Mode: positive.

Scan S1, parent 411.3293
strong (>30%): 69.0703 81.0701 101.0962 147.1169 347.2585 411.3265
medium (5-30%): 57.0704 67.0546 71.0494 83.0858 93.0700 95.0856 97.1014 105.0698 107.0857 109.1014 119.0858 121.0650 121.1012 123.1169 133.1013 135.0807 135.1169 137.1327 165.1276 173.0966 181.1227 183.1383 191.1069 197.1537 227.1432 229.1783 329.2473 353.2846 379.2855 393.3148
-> By mass alone: 147.1169 C11H15+, 137.1327 C10H17+, 135.1169 C10H15+, 123.1169 C9H15+, 119.0858 C9H11+, 109.1014 C8H13+, 107.0857 C8H11+, 105.0698 C8H9+, 97.1014 C7H13+, 95.0856 C7H11+, 93.0700 C7H9+, 83.0858 C6H11+, 81.0701 C6H9+, 71.0494 C4H7O+, 69.0703 C5H9+, 67.0546 C5H7+, 57.0704 C4H9+. Elutes at 5.7 min.

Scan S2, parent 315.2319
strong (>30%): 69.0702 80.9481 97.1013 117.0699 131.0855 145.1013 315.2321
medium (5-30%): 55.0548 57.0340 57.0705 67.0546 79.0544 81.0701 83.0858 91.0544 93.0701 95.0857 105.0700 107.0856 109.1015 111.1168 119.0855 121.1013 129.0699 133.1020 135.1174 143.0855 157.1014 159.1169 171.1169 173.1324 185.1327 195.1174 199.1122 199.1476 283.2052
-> A weak lead: FA 20:5;O methyl ester, C21H32O3, [M+H-H2O]+. Elutes at 5.6 min.
Fragment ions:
  315.2321 = C21H31O2+ (precursor)
  283.2052 = C20H27O+ loss of CH4O
  199.1476 = C15H19+
  199.1122 = C14H15O+
  185.1327 = C14H17+
  173.1324 = C13H17+
  171.1169 = C13H15+
  159.1169 = C12H15+
  157.1014 = C12H13+
  143.0855 = C11H11+
  135.1174 = C10H15+
  129.0699 = C10H9+
  119.0855 = C9H11+
  117.0699 = C9H9+
  111.1168 = C8H15+
  109.1015 = C8H13+
  107.0856 = C8H11+
  105.0700 = C8H9+
  97.1013 = C7H13+
  95.0857 = C7H11+
  93.0701 = C7H9+
  91.0544 = C7H7+
  83.0858 = C6H11+
  81.0701 = C6H9+
  79.0544 = C6H7+
  69.0702 = C5H9+
  67.0546 = C5H7+
  57.0705 = C4H9+
  57.0340 = C3H5O+
  55.0548 = C4H7+

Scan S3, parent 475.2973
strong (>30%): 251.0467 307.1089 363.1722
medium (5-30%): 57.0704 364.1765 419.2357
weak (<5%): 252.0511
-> [M+H]+ of C28H43O4P; best candidate, uncertain: bis(2,4-ditert-butylphenyl) hydrogen phosphate, CC(C)(C)c1ccc(OP(=O)(O)Oc2ccc(C(C)(C)C)cc2C(C)(C)C)c(C(C)(C)C)c1. Likely class: Organic phosphoric acids and derivatives. Elutes at 5.7 min.
Fragment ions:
  419.2357 = C24H36O4P+ loss of C4H8
  363.1722 = C20H28O4P+
  307.1089 = C16H20O4P+
  251.0467 = C12H12O4P+
  57.0704 = C4H9+
Ranked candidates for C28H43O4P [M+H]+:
  bis(2,4-ditert-butylphenyl) hydrogen phosphate, CC(C)(C)c1ccc(OP(=O)(O)Oc2ccc(C(C)(C)C)cc2C(C)(C)C)c(C(C)(C)C)c1 0.58
  not listed 0.42

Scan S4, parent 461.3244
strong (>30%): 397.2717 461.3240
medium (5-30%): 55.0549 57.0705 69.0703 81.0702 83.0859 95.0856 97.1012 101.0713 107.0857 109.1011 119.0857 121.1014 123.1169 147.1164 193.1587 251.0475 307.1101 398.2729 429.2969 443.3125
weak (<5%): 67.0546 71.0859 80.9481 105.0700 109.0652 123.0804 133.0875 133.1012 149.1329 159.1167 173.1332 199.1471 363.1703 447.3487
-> Tentative composition C28H45O5+. Another ion of the same compound would help confirm this. Elutes at 5.5 min.
Fragment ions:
  461.3240 = C28H45O5+ (precursor)
  397.2717 = C26H37O3+ loss of C2H8O2
  193.1587 = C13H21O+
  173.1332 = C13H17+
  149.1329 = C11H17+
  147.1164 = C11H15+
  123.1169 = C9H15+
  119.0857 = C9H11+
  109.1011 = C8H13+
  109.0652 = C7H9O+
  107.0857 = C8H11+
  105.0700 = C8H9+
  97.1012 = C7H13+
  95.0856 = C7H11+
  83.0859 = C6H11+
  81.0702 = C6H9+
  69.0703 = C5H9+
  57.0705 = C4H9+
  55.0549 = C4H7+

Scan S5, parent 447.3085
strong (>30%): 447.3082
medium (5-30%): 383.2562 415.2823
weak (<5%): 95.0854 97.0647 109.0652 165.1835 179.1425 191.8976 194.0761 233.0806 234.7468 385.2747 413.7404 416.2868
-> Likely formula C25H44O5 ([M+Na]+, ion C25H44NaO5+). Another ion of the same compound would help confirm this. Elutes at 5.8 min.
Fragment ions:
  447.3082 = C25H44NaO5+ (precursor)
  415.2823 = C24H40NaO4+ loss of CH4O
  179.1425 = C12H19O+
  109.0652 = C7H9O+
  97.0647 = C6H9O+
  95.0854 = C7H11+

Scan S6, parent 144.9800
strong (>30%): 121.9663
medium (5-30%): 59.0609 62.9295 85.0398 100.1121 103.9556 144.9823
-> Reads as inorganic or metal-containing ion. This scan alone may not settle the call. Elutes at 5.7 min.

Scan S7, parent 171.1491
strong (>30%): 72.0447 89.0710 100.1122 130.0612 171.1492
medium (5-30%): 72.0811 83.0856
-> Likely formula C9H18N2O ([M+H]+, ion C9H19N2O+). Elutes at 6.0 min.
Fragment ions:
  171.1492 = C9H19N2O+ (precursor)
  100.1122 = C6H14N+ loss of C3H5NO
  89.0710 = C3H9N2O+ loss of C6H10
  83.0856 = C6H11+ loss of C3H8N2O
  72.0811 = C4H10N+ loss of C5H9NO
  72.0447 = C3H6NO+ loss of C6H13N

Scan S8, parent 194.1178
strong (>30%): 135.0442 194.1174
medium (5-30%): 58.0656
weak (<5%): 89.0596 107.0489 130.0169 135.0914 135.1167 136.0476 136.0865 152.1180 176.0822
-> Likely formula C11H16NO2 ([M]+, ion C11H16NO2+). Elutes at 5.8 min.
Fragment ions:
  194.1174 = C11H16NO2+ (precursor)
  135.1167 = C10H15+ loss of CHNO2
  135.0442 = C8H7O2+ loss of C3H9N
  107.0489 = C7H7O+ loss of C4H9NO
  58.0656 = C3H8N+
Ranked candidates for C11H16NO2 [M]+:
  (4-carboxyphenyl)methyl-trimethylazanium, C[N+](C)(C)Cc1ccc(C(=O)O)cc1 0.57
  (3-carboxyphenyl)methyl-trimethylazanium, C[N+](C)(C)Cc1cccc(C(=O)O)c1 0.06
  not listed 0.37

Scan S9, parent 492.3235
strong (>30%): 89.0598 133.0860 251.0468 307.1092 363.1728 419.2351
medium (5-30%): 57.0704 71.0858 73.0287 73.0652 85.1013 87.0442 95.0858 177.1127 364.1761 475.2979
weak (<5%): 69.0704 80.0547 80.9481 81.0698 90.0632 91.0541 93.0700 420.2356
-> Tentative composition C28H47NO4P+. Another ion of the same compound would help confirm this. Elutes at 5.7 min.
Fragment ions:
  475.2979 = C28H44O4P+ loss of NH3
  419.2351 = C24H36O4P+ loss of C4H11N
  363.1728 = C20H28O4P+
  307.1092 = C16H20O4P+
  251.0468 = C12H12O4P+
  95.0858 = C7H11+
  85.1013 = C6H13+
  73.0652 = C4H9O+
  71.0858 = C5H11+
  57.0704 = C4H9+

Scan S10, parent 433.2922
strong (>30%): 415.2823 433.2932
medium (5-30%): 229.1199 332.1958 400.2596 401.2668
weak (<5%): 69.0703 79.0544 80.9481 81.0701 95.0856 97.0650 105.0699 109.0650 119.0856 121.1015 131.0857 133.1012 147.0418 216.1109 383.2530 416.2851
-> Tentative composition C24H42NaO5+. Elutes at 5.4 min.
Fragment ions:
  433.2932 = C24H42NaO5+ (precursor)
  415.2823 = C24H40NaO4+ loss of H2O
  401.2668 = C23H38NaO4+ loss of CH4O
  332.1958 = C18H29NaO4+•
  229.1199 = C13H18NaO2+
  147.0418 = C7H8NaO2+
  119.0856 = C9H11+
  109.0650 = C7H9O+
  105.0699 = C8H9+
  97.0650 = C6H9O+
  81.0701 = C6H9+
  79.0544 = C6H7+
  69.0703 = C5H9+

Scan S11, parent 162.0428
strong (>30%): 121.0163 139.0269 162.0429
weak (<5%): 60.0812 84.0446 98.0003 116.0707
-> Probably not a sample metabolite as such: calcium adduct ion, CaC2H10N4O2+. Elutes at 6.0 min.

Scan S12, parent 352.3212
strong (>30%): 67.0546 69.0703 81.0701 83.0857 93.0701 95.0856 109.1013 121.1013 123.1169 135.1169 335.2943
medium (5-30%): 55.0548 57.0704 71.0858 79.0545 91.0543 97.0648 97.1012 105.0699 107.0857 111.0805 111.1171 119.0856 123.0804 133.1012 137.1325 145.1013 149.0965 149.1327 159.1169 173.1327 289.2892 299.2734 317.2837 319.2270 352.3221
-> Likely formula C22H38O2 ([M+NH4]+, ion C22H42NO2+). Likely class: Fatty Acyls. Elutes at 5.3 min.
Fragment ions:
  352.3221 = C22H42NO2+ (precursor)
  335.2943 = C22H39O2+ loss of NH3
  317.2837 = C22H37O+ loss of H2O + NH3
  299.2734 = C22H35+ loss of 2 H2O + NH3
  289.2892 = C21H37+ loss of CH5NO2
  173.1327 = C13H17+
  159.1169 = C12H15+
  149.1327 = C11H17+
  149.0965 = C10H13O+
  137.1325 = C10H17+
  135.1169 = C10H15+
  123.1169 = C9H15+
  123.0804 = C8H11O+
  119.0856 = C9H11+
  111.1171 = C8H15+
  111.0805 = C7H11O+
  109.1013 = C8H13+
  107.0857 = C8H11+
  105.0699 = C8H9+
  97.1012 = C7H13+
  97.0648 = C6H9O+
  95.0856 = C7H11+
  93.0701 = C7H9+
  91.0543 = C7H7+
  83.0857 = C6H11+
  81.0701 = C6H9+
  79.0545 = C6H7+
  71.0858 = C5H11+
  69.0703 = C5H9+
  67.0546 = C5H7+
  57.0704 = C4H9+
  55.0548 = C4H7+

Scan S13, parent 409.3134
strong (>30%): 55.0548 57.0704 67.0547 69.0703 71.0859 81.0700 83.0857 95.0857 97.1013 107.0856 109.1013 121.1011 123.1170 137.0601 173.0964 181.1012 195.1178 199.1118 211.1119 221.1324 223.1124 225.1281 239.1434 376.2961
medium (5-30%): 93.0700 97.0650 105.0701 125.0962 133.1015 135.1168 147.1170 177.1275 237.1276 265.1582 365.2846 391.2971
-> By mass alone: 147.1170 C11H15+, 135.1168 C10H15+, 123.1170 C9H15+, 109.1013 C8H13+, 107.0856 C8H11+, 105.0701 C8H9+, 97.1013 C7H13+, 97.0650 C6H9O+, 95.0857 C7H11+, 93.0700 C7H9+, 83.0857 C6H11+, 81.0700 C6H9+, 71.0859 C5H11+, 69.0703 C5H9+, 67.0547 C5H7+, 57.0704 C4H9+, 55.0548 C4H7+. Elutes at 5.7 min.

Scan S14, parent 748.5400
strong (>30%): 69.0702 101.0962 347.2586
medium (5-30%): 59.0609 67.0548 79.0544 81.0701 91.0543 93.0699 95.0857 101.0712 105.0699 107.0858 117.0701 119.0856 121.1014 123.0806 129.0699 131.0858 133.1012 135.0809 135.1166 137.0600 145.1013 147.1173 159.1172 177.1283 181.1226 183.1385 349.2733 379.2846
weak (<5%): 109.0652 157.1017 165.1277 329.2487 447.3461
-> By mass alone: 159.1172 C12H15+, 147.1173 C11H15+, 135.1166 C10H15+, 135.0809 C9H11O+, 129.0699 C10H9+, 119.0856 C9H11+, 117.0701 C9H9+, 107.0858 C8H11+, 105.0699 C8H9+, 101.0712 C4H9N2O+, 95.0857 C7H11+, 93.0699 C7H9+, 91.0543 C7H7+, 81.0701 C6H9+, 79.0544 C6H7+, 69.0702 C5H9+, 67.0548 C5H7+, 59.0609 C2H7N2+. Elutes at 5.7 min.

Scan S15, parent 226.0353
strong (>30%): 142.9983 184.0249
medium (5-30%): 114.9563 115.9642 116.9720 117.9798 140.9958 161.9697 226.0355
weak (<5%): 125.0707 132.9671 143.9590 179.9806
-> Reads as inorganic or metal-containing ion. This scan alone may not settle the call. Elutes at 6.0 min.

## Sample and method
Source given for the study: environmental samples
MS platform: Q Exactive
Preparation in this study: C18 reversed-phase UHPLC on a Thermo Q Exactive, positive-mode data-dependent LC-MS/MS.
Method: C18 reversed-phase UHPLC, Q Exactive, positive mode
Dataset: EMP 500 Metabolomics
